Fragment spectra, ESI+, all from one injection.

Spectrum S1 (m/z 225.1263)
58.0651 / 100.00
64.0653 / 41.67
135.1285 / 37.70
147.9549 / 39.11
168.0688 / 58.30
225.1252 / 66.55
Ion formula C8H21N2O3S+; adduct and structure open. This scan alone may not settle the call. Eluted at 887 s. CE 50.
Possible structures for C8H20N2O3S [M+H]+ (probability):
- 3-[3-aminopropyl(dimethyl)azaniumyl]propane-1-sulfonate, C[N+](C)(CCCN)CCCS(=O)(=O)[O-] 11%
- something else 89%
Peak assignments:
- m/z 58.0651 C3H8N+
- m/z 168.0688 C5H14NO3S+ (C3H7N lost)
- m/z 225.1252 C8H21N2O3S+ (precursor)

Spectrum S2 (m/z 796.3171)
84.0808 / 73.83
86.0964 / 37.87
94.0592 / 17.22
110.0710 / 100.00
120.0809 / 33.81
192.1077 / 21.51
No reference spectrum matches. No confident formula. By mass alone: 120.0809 C8H10N+, 110.0710 C5H8N3+, 86.0964 C5H12N+, 84.0808 C5H10N+. Possible markers: 120.0809 (phenylalanine immonium), 110.0710 (histidine immonium), 86.0964 (leucine or isoleucine immonium). The spectrum may be mixed. Eluted at 887 s. CE 50.

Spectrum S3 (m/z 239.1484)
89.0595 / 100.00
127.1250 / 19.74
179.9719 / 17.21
[M+H]+ of C10H22O6; best candidate, uncertain: pentaethylene glycol, OCCOCCOCCOCCOCCO. Eluted at 887 s. CE 50.
Possible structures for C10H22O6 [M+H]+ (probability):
- pentaethylene glycol, OCCOCCOCCOCCOCCO 52%
- something else 48%
Peak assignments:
- m/z 89.0595 C4H9O2+

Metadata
Organism: Homo sapiens (uninfected)
Instrument: Thermo Orbitrap Exploris 240
Time: 8 h
Material: red blood cells
Health: uninfected
Dose: 41 µM
Sample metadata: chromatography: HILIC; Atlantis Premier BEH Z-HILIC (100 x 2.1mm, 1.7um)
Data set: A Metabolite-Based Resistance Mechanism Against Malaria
